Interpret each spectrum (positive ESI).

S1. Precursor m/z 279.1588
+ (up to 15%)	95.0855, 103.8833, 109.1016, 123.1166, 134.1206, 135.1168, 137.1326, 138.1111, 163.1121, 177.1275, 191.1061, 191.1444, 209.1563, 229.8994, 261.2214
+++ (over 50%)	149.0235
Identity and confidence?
Tentatively Dibutyl phthalate, CCCCOC(=O)c1ccccc1C(=O)OCCCC or a related isomer (C16H22O4, [M+H]+). Confidence 0.51. Retention time: 11.0 min.
Assigned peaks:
- 95.0855: C7H11+
- 109.1016: C8H13+
- 149.0235: C8H5O3+
Possible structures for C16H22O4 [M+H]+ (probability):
- 51% Dibutyl phthalate, CCCCOC(=O)c1ccccc1C(=O)OCCCC
- 7% Diisobutyl phthalate, CC(C)COC(=O)c1ccccc1C(=O)OCC(C)C
- 5% MEHP, CCCCC(CC)COC(=O)c1ccccc1C(=O)O
- 37% other

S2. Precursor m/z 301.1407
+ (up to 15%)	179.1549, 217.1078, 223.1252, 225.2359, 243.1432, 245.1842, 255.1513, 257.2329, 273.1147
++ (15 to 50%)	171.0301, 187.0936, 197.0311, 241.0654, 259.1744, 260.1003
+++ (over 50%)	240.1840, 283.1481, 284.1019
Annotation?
Tentative composition C16H22NaO4+. This scan alone may not settle the call. Some main peaks are unassigned, so the spectrum may be mixed. Retention time: 10.7 min.

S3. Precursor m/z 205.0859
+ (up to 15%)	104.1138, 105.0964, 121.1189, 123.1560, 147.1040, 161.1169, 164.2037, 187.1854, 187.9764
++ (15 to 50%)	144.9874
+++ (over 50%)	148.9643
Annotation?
Ion formula C12H13O3+; adduct and structure open. This scan alone may not settle the call. Some main peaks are unassigned, so the spectrum may be mixed. Retention time: 11.7 min.

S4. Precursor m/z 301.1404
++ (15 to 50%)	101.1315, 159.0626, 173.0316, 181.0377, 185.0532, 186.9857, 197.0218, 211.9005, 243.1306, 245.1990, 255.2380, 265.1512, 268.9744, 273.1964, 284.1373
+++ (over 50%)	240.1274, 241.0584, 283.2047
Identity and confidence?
Ion formula C16H22NaO4+; adduct and structure open. This ion alone may not settle the call. Some main peaks are unassigned, so the spectrum may be mixed. Retention time: 10.4 min.

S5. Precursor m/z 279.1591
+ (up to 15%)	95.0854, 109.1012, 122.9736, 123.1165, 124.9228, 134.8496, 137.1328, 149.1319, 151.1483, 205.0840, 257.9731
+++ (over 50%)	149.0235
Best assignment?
Tentatively Dibutyl phthalate, CCCCOC(=O)c1ccccc1C(=O)OCCCC or a related isomer (C16H22O4, [M+H]+). Confidence 0.52. Retention time: 11.6 min.
Assigned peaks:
- 149.0235: C8H5O3+
Possible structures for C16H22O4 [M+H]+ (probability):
- 52% Dibutyl phthalate, CCCCOC(=O)c1ccccc1C(=O)OCCCC
- 7% Diisobutyl phthalate, CC(C)COC(=O)c1ccccc1C(=O)OCC(C)C
- 5% MEHP, CCCCC(CC)COC(=O)c1ccccc1C(=O)O
- 36% other

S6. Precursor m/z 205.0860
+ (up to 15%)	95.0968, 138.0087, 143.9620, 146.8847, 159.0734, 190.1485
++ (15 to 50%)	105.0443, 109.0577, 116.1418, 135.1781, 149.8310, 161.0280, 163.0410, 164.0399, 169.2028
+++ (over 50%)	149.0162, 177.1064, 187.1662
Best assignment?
Tentative composition C12H13O3+. This scan alone may not settle the call. Some main peaks are unassigned, so the spectrum may be mixed. Retention time: 11.5 min.

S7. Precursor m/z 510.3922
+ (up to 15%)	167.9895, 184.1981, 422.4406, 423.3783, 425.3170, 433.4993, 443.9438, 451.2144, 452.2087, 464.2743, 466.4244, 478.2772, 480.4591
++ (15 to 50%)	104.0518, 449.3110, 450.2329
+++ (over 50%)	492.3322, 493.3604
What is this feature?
Tentative composition C26H57NO6P+. This scan alone may not settle the call. Some main peaks are unassigned, so the spectrum may be mixed. Retention time: 10.2 min.

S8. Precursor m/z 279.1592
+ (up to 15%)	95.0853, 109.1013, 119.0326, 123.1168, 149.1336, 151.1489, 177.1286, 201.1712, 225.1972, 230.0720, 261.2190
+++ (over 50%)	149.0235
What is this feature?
Tentatively Dibutyl phthalate, CCCCOC(=O)c1ccccc1C(=O)OCCCC or a related isomer (C16H22O4, [M+H]+). Likely class: Benzene and substituted derivatives. Confidence 0.52. Retention time: 11.3 min.
Assigned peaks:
- 149.0235: C8H5O3+
Possible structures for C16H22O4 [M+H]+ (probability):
- 52% Dibutyl phthalate, CCCCOC(=O)c1ccccc1C(=O)OCCCC
- 7% Diisobutyl phthalate, CC(C)COC(=O)c1ccccc1C(=O)OCC(C)C
- 5% MEHP, CCCCC(CC)COC(=O)c1ccccc1C(=O)O
- 36% other

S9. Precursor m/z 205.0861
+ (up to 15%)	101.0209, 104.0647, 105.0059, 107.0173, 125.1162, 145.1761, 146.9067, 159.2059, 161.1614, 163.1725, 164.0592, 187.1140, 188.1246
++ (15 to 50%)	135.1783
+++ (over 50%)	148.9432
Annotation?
Tentative composition C12H13O3+. This scan alone may not settle the call. Some main peaks are unassigned, so the spectrum may be mixed. Retention time: 10.7 min.

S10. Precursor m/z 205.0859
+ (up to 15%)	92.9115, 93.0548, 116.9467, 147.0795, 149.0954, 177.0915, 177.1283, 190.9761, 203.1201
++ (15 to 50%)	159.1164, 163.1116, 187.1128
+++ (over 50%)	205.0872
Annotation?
Tentative composition C12H13O3+. Retention time: 11.7 min.

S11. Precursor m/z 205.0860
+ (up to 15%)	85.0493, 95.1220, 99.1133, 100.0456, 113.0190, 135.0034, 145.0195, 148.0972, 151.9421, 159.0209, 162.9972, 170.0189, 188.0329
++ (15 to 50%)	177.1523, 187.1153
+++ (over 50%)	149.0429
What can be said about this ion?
Tentative composition C12H13O3+. This scan alone may not settle the call. Some main peaks are unassigned, so the spectrum may be mixed. Retention time: 10.3 min.

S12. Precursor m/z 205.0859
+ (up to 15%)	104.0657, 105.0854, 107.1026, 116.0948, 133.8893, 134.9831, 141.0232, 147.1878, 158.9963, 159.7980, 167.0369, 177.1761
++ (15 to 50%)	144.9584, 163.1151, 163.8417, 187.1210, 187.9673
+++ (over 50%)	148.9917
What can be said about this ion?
Tentative composition C12H13O3+. This scan alone may not settle the call. Some main peaks are unassigned, so the spectrum may be mixed. Retention time: 11.3 min.

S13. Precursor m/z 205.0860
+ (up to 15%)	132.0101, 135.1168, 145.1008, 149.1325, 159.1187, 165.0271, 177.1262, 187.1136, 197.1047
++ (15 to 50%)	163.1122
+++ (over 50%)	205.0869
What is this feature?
Tentative composition C12H13O3+. This scan alone may not settle the call. Retention time: 11.5 min.

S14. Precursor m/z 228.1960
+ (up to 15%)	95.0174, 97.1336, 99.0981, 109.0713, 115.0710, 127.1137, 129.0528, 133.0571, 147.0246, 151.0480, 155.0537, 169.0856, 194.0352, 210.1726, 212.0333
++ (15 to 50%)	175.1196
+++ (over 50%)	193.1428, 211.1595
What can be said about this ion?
Tentative composition C13H26NO2+. This scan alone may not settle the call. Some main peaks are unassigned, so the spectrum may be mixed. Retention time: 10.3 min.

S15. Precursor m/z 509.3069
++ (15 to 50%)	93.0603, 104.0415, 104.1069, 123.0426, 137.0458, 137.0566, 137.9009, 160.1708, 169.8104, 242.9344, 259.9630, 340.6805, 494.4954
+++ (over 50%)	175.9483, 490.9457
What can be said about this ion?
Fragments with one fitting formula: 137.0458 C5H5N4O+, 104.1069 C5H14NO+. Often a marker: 104.1069 (choline); isomers are possible. No confident formula. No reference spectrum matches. Retention time: 10.6 min.

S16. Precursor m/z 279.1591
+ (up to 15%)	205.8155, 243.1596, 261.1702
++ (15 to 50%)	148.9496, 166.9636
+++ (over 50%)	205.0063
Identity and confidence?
Tentative composition C16H23O4+. Some main peaks are unassigned, so the spectrum may be mixed. Retention time: 11.6 min.

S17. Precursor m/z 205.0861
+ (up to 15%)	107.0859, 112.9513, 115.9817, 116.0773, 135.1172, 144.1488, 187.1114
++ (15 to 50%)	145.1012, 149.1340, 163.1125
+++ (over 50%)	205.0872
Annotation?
Tentative composition C12H13O3+. This scan alone may not settle the call. Retention time: 10.5 min.

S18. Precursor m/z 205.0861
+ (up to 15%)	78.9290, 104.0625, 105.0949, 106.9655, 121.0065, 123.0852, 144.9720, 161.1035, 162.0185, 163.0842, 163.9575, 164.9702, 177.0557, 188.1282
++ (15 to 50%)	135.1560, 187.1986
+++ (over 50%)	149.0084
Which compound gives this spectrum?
Tentative composition C12H13O3+. This scan alone may not settle the call. Some main peaks are unassigned, so the spectrum may be mixed. Retention time: 10.5 min.

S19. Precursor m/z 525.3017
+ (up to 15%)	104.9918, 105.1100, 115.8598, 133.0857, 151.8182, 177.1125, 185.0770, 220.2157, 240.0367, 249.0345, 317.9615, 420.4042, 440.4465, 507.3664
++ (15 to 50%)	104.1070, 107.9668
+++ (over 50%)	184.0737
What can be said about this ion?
Fragments with one fitting formula: 133.0857 C6H13O3+, 104.1070 C5H14NO+. Often a marker: 104.1070 (choline); isomers are possible. No confident formula. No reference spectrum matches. Retention time: 10.7 min.

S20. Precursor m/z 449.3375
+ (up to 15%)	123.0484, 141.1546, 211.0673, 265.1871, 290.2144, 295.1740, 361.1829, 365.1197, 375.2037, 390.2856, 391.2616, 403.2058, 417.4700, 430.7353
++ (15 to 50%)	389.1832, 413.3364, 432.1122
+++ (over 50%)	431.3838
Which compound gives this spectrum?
Tentative composition C26H45N2O4+. This scan alone may not settle the call. Some main peaks are unassigned, so the spectrum may be mixed. Retention time: 11.5 min.

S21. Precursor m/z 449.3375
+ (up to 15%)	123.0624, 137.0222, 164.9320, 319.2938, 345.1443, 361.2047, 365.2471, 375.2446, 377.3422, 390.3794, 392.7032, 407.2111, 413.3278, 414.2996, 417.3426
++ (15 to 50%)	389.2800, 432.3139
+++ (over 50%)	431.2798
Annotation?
Ion formula C26H45N2O4+; adduct and structure open. This scan alone may not settle the call. Some main peaks are unassigned, so the spectrum may be mixed. Retention time: 11.3 min.

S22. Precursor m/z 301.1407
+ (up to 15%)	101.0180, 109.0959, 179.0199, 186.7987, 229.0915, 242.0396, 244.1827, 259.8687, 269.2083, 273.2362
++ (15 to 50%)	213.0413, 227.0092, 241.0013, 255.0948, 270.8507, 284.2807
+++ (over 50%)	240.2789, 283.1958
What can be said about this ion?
Ion formula C16H22NaO4+; adduct and structure open. This ion alone may not settle the call. Some main peaks are unassigned, so the spectrum may be mixed. Retention time: 11.4 min.

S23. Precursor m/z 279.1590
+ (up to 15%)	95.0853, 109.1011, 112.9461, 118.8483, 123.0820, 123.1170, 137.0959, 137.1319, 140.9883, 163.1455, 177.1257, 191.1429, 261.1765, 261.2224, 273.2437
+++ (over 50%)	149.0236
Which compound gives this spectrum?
Tentatively Dibutyl phthalate, CCCCOC(=O)c1ccccc1C(=O)OCCCC or a related isomer (C16H22O4, [M+H]+). Likely class: Benzene and substituted derivatives. Confidence 0.51. Retention time: 11.1 min.
Assigned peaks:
- 95.0853: C7H11+
- 149.0236: C8H5O3+
Possible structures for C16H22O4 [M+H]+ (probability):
- 51% Dibutyl phthalate, CCCCOC(=O)c1ccccc1C(=O)OCCCC
- 7% Diisobutyl phthalate, CC(C)COC(=O)c1ccccc1C(=O)OCC(C)C
- 5% MEHP, CCCCC(CC)COC(=O)c1ccccc1C(=O)O
- 37% other

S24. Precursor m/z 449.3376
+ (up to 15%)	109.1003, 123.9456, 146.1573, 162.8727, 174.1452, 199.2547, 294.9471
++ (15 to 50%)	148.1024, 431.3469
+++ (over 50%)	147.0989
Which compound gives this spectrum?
Tentative composition C26H45N2O4+. This scan alone may not settle the call. Retention time: 11.8 min.

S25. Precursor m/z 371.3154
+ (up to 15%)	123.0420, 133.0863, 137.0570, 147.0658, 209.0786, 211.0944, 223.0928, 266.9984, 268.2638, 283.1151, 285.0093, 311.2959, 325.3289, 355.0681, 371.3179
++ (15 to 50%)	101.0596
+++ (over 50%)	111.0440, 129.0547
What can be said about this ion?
Tentatively Di(2-ethylhexyl) adipate, CCCCC(CC)COC(=O)CCCCC(=O)OCC(CC)CCCC (C22H42O4, [M+H]+). Likely class: Fatty Acyls. Confidence 0.66. Retention time: 11.6 min.
Assigned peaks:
- 101.0596: C5H9O2+
- 111.0440: C6H7O2+
- 129.0547: C6H9O3+
- 147.0658: C6H11O4+
- 371.3179: C22H43O4+ precursor
Possible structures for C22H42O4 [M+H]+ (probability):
- 66% Di(2-ethylhexyl) adipate, CCCCC(CC)COC(=O)CCCCC(=O)OCC(CC)CCCC
- 11% Dioctyl adipate, CCCCCCCCOC(=O)CCCCC(=O)OCCCCCCCC
- 23% other

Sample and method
Instrument: LTQ Velos ETD
Sample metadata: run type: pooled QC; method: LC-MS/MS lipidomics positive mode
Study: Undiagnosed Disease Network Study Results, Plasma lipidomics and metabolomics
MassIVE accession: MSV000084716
